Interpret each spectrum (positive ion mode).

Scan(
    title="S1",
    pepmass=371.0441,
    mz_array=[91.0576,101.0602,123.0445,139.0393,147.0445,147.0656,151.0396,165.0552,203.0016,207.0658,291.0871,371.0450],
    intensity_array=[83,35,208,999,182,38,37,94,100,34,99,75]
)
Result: Assigned ions: 147.0445 C9H7O2+, 139.0393 C7H7O3+, 123.0445 C7H7O2+. C15H15O9S+; most likely C15H14O9S as [M+H]+. No structure assigned. Confidence 0.99. Retention 2.2 min. Energy setting: 30.
Chance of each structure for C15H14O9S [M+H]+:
- Catechin 3'-sulfate, O=S(=O)(O)Oc1cc(C2Oc3cc(O)cc(O)c3CC2O)ccc1O: 0.06
- Catechin 4'-sulfate, O=S(=O)(O)Oc1ccc(C2Oc3cc(O)cc(O)c3CC2O)cc1O: 0.04
- something else: 0.90

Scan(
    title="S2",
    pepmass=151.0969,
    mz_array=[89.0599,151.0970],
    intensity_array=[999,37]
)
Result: C6H15O4+; most likely C6H14O4 as [M+H]+. No structure assigned. Confidence 0.77. Retention 2.2 min. Energy setting: 30.
Chance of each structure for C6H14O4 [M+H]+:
- Triethylene glycol, OCCOCCOCCO: 0.41
- something else: 0.59

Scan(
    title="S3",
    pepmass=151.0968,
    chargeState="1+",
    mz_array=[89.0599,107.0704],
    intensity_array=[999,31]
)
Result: C6H15O4+; most likely C6H14O4 as [M+H]+. No structure assigned. Confidence 0.77. Retention 2.2 min. Energy setting: 30.
Chance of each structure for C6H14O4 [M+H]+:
- Triethylene glycol, OCCOCCOCCO: 0.41
- something else: 0.59

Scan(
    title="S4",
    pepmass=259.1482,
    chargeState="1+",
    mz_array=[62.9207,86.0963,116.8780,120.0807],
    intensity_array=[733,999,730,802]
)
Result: Ion formula probably C12H23N2O2S+. A better scan would help confirm this. Confidence 0.72. Retention 2.2 min. Energy setting: 30.

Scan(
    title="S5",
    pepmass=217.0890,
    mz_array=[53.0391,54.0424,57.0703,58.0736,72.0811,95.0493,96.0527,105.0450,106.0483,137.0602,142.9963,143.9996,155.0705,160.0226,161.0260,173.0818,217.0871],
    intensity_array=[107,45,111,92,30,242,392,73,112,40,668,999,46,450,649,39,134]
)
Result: Likely magnesium adduct ion: MgC4H16N3O4Na+. Confidence 0.55. Retention 2.2 min. Energy setting: 30.

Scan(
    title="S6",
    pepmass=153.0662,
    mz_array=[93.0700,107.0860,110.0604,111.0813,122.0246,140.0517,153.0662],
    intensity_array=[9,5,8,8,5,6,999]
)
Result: Peaks explained: 122.0246 C6H4NO2+, 110.0604 C6H8NO+. C7H9N2O2+; most likely C7H8N2O2 as [M+H]+. No structure assigned. Retention 2.2 min. Energy setting: 30.

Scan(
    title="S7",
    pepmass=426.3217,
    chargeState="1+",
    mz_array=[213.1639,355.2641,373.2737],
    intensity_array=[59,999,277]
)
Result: Assigned ions: 373.2737 C24H37O3+, 355.2641 C24H35O2+. Tentatively cholic acid, CC(CCC(=O)O)C1CCC2C3C(O)CC4CC(O)CCC4(C)C3CC(O)C12C (C24H40O5, [M+NH4]+). Likely class: Steroids and steroid derivatives. Confidence 0.64. Retention 2.2 min. Energy setting: 30.
Chance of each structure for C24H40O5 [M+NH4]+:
- cholic acid, CC(CCC(=O)O)C1CCC2C3C(O)CC4CC(O)CCC4(C)C3CC(O)C12C: 0.64
- avicholic acid, CC(CCC(=O)O)C1C(O)CC2C3C(O)CC4CC(O)CCC4(C)C3CCC21C: 0.04
- something else: 0.32

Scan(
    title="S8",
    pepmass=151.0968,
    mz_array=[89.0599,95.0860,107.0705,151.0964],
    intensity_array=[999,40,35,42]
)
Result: Tentatively Triethylene glycol, OCCOCCOCCO (C6H14O4, [M+H]+). Confidence 0.52. Retention 2.3 min. Energy setting: 30.
Chance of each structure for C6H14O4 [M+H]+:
- Triethylene glycol, OCCOCCOCCO: 0.52
- something else: 0.48

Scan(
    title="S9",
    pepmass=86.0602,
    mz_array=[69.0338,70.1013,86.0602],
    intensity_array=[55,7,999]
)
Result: The ion is C4H8NO+. A better scan would help confirm this. Confidence 0.98. Retention 2.3 min. Energy setting: 30.

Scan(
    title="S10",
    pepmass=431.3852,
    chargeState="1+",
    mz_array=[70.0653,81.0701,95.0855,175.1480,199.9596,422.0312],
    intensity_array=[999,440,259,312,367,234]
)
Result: By mass alone: 95.0855 C7H11+, 81.0701 C6H9+, 70.0653 C4H8N+. Possible markers: 70.0653 (proline immonium). Retention 2.3 min. Energy setting: 30.

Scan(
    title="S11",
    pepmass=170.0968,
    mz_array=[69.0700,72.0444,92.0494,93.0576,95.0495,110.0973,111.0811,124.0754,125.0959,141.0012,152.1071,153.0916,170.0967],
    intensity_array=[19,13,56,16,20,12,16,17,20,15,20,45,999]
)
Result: The ion is C12H12N+. Retention 2.3 min. Energy setting: 30.

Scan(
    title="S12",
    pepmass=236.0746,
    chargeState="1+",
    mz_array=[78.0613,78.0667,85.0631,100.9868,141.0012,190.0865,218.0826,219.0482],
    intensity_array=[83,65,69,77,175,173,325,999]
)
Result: [M+NH4]+ of C12H10O2S, probably Diphenylsulfone, O=S(=O)(c1ccccc1)c1ccccc1. Confidence 0.88. Retention 2.2 min. Energy setting: 30.
Chance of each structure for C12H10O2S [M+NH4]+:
- Diphenylsulfone, O=S(=O)(c1ccccc1)c1ccccc1: 0.88
- something else: 0.12

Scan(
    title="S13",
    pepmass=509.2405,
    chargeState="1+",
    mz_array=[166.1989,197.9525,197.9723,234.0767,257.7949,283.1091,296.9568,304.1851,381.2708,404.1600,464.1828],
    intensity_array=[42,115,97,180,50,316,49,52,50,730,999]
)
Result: Fragments: 464.1828 C25H26N3O6+, 283.1091 C16H15N2O3+, 234.0767 C12H12NO4+. Ion formula probably C27H33N4O6+. Confidence 0.50. Retention 2.2 min. Energy setting: 30.

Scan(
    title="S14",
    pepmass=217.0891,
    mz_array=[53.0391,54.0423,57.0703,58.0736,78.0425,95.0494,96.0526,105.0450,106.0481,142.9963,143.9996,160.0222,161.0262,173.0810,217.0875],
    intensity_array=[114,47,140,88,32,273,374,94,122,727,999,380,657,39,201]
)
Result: Likely magnesium adduct ion: MgC4H16N3O4Na+. Confidence 0.55. Retention 2.2 min. Energy setting: 30.

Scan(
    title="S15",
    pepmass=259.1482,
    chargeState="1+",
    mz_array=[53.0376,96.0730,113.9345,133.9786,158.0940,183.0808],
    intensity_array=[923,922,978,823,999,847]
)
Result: Ion formula probably C12H23N2O2S+. A better scan would help confirm this. Much of the strong signal is not assigned to this ion. Retention 2.2 min. Energy setting: 30.

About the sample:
Source: Homo sapiens
Mass spectrometer: Thermo Q Exactive Plus Orbitrap
Sample metadata: material: jejunum lumen supernatant; time: time point 8; method: HILIC, positive mode; factor: Time point 8
Project: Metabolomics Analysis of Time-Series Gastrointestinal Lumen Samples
